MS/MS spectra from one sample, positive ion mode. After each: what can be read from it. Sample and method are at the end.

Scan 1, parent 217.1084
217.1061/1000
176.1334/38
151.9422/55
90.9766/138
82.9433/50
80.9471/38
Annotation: Reads as inorganic or metal-containing ion. A better scan would help confirm this. RT = 10.5 min

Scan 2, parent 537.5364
537.5345/655 C34H69N2O2+ (precursor)
479.3212/33
310.3132/36
300.3101/44
299.3059/181 C18H39N2O+
283.2836/158
282.2802/1000 C18H36NO+
281.2952/159 C18H37N2+
Annotation: Tentatively N-[2-(hexadecanoylamino)ethyl]hexadecanamide, CCCCCCCCCCCCCCCC(=O)NCCNC(=O)CCCCCCCCCCCCCCC or a related isomer (C34H68N2O2, [M+H]+). Class: Fatty Acyls. RT = 10.4 min.
Ranked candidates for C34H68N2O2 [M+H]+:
- N-[2-(hexadecanoylamino)ethyl]hexadecanamide, CCCCCCCCCCCCCCCC(=O)NCCNC(=O)CCCCCCCCCCCCCCC (0.68)
- not listed (0.32)

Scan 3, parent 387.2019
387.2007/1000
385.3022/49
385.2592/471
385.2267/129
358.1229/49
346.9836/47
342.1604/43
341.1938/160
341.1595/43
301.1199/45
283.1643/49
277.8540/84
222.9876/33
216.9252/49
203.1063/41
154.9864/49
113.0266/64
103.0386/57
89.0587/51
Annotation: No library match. No confident formula. By mass alone: 103.0386 C4H7O3+, 89.0587 C4H9O2+. RT = 10.4 min

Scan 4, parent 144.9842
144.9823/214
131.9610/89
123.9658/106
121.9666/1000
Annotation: Reads as inorganic or metal-containing ion. A better scan would help confirm this. RT = 10.5 min

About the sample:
Sample origin: Homo sapiens
Instrument: maXis impact HD
This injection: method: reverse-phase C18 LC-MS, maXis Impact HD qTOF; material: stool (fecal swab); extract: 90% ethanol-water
Title: American Gut Phase 1 - Metabolomics
